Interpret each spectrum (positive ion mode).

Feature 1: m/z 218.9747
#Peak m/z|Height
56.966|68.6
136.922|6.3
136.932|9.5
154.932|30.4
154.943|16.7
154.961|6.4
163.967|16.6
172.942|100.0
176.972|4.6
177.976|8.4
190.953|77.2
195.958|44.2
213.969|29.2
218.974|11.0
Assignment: Reads as inorganic or metal-containing ion. Confidence 0.80. tR 366 s.

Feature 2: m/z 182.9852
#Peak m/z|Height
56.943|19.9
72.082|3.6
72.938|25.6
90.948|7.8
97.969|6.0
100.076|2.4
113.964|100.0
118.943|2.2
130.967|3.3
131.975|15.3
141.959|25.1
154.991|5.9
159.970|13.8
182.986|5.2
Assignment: Reads as inorganic or metal-containing ion. Confidence 0.80. tR 362 s.

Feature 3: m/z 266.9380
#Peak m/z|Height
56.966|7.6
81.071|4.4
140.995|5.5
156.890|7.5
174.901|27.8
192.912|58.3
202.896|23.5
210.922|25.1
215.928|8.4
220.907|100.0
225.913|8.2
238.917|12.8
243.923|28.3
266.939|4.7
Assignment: Reads as inorganic or metal-containing ion. Confidence 0.80. tR 363 s.

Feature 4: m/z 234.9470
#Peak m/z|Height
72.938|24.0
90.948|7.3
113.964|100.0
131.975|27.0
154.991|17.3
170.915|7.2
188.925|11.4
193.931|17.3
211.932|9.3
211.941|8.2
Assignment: Reads as inorganic or metal-containing ion. Confidence 0.80. tR 366 s.

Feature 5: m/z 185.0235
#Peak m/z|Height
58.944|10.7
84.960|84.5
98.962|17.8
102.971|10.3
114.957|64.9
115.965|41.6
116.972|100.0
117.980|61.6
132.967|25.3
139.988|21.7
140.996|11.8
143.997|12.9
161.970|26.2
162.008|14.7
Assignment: Reads as inorganic or metal-containing ion. Confidence 0.80. tR 366 s.

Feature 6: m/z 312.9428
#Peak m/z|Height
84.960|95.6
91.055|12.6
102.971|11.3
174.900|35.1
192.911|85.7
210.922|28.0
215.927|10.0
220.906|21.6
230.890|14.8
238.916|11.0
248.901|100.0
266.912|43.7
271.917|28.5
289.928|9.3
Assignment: Reads as inorganic or metal-containing ion. Confidence 0.80. tR 366 s.

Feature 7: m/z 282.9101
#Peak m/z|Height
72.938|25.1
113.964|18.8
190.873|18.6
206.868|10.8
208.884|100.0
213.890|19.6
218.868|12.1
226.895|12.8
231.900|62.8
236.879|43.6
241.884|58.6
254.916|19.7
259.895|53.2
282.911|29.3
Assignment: Reads as inorganic or metal-containing ion. Confidence 0.80. tR 362 s.

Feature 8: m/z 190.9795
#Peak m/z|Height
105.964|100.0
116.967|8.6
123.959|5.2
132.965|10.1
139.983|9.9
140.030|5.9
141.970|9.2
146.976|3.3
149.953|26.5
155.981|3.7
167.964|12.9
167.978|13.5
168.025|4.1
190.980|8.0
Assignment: Reads as inorganic or metal-containing ion. Confidence 0.80. tR 365 s.

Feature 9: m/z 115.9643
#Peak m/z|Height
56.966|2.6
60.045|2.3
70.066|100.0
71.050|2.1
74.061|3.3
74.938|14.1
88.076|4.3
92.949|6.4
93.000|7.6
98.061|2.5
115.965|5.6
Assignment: Reads as nickel adduct ion (NiC2H4NO+). This scan alone may not settle the call. Confidence 0.81. tR 367 s.

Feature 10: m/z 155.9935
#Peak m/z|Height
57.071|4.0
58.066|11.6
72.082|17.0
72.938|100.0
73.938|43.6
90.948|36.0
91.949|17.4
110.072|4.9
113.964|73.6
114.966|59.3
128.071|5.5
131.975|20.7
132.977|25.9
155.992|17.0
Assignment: Reads as inorganic or metal-containing ion. Confidence 0.80. tR 362 s.

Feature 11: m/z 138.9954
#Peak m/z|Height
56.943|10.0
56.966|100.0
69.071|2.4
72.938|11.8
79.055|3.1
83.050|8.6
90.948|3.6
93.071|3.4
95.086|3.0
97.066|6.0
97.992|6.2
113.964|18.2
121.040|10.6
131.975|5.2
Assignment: Reads as inorganic or metal-containing ion. Confidence 0.80. tR 362 s.

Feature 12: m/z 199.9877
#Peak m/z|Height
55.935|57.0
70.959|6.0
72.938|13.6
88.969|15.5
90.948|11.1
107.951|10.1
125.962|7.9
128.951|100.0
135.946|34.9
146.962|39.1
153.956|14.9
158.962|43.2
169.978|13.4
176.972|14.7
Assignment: Reads as inorganic or metal-containing ion. Confidence 0.80. tR 363 s.

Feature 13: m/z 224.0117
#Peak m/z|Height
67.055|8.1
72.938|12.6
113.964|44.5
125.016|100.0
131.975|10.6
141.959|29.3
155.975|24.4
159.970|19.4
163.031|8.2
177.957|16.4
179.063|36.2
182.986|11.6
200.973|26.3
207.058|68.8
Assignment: Reads as inorganic or metal-containing ion. Confidence 0.80. tR 365 s.

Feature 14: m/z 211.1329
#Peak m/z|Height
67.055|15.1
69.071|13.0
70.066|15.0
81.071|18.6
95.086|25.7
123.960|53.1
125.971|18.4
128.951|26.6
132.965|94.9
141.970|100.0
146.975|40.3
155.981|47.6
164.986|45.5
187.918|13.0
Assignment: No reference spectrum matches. Formula: undetermined. Low-mass fragments fit 95.086 C7H11+, 81.071 C6H9+, 69.071 C5H9+, 67.055 C5H7+. tR 366 s.

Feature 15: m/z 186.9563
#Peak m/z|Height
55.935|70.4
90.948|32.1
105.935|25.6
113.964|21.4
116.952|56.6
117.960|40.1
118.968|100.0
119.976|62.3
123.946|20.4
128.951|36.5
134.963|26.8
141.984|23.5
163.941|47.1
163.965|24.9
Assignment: Reads as inorganic or metal-containing ion. Confidence 0.80. tR 367 s.

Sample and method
Source: Mus musculus
Acquired on: Q Exactive Plus
Sample: treatment: uninfected control; method: C8 reverse phase, positive polarity, ddMS2, Q Exactive Plus; extract: methanol-water then dichloromethane-methanol; material: lung tissue; health: healthy; latitude and longitude as deposited: 35.19 N, 97.44 W
Study: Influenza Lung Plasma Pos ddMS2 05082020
